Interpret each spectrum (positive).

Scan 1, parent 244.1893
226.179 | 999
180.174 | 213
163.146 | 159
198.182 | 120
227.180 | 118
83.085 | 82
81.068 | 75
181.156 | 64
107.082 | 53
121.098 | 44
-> C13H26NO3+; most likely C13H25NO3 as [M+H]+. No structure assigned. This scan alone may not settle the call. Retention 4.3 min.
Assigned peaks: m/z 83.085 C6H11+; m/z 180.174 C12H22N+ (loss of CH2O2 + H2O); m/z 226.179 C13H24NO2+ (loss of H2O)

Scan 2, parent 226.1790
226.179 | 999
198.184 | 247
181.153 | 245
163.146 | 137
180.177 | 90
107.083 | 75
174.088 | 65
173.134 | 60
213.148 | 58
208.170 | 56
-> Ion formula probably C13H24NO2+. Retention 4.3 min.

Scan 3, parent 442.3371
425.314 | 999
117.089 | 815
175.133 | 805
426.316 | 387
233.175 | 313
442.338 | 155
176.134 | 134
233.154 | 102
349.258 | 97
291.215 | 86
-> Ion formula probably C21H48NO8+. This scan alone may not settle the call. Retention 4.2 min.

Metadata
Sample origin: Citrus sinensis
Acquired on: maXis 4G
Material: leaf
Strain: Valencia orange
Extract: ethanol
Study: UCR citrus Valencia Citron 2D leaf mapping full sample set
